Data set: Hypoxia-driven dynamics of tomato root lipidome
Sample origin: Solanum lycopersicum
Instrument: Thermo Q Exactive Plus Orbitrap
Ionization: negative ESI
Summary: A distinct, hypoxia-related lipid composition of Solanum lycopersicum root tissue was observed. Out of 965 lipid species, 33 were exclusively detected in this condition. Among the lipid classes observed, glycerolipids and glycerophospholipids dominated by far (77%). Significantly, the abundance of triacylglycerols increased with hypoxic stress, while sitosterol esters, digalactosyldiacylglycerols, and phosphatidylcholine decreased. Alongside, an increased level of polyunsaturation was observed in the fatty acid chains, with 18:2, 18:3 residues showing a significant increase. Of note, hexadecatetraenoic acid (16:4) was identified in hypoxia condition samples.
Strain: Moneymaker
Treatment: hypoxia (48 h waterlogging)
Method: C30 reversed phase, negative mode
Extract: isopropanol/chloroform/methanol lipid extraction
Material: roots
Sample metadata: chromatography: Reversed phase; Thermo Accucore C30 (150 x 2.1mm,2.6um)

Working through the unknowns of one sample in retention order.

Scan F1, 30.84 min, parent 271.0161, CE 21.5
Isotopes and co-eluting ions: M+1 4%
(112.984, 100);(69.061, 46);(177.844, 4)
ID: Likely inorganic or metal-containing ion. A better scan would help confirm this.

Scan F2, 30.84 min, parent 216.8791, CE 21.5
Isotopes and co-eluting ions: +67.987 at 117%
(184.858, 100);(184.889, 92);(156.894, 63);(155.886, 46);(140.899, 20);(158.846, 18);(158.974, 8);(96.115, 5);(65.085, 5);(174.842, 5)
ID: Likely inorganic or metal-containing ion.

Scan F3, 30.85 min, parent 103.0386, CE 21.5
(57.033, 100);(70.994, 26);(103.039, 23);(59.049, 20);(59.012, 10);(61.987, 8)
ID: Precursor loses CO2 to 59.049, CH2O2 to 57.033.

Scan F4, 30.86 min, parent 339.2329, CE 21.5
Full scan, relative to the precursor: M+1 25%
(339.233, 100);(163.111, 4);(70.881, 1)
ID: The ion is C23H31O2-. A better scan would help confirm this.

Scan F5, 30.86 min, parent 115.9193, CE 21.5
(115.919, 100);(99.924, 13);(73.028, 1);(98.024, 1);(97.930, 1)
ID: Likely inorganic or metal-containing ion.

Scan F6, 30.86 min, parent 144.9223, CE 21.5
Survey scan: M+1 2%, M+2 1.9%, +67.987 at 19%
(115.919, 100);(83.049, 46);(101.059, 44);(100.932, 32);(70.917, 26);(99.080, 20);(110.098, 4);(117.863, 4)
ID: Likely inorganic or metal-containing ion.

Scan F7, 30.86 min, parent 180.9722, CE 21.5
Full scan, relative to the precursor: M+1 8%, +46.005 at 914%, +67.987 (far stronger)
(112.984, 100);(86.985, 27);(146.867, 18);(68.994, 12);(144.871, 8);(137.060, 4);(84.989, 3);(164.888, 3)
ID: Likely inorganic or metal-containing ion.

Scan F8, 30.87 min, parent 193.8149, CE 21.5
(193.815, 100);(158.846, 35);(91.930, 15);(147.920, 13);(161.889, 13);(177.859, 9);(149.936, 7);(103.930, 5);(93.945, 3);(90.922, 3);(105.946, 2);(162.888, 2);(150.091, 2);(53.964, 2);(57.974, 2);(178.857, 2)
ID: Likely inorganic or metal-containing ion. The spectrum may be mixed.
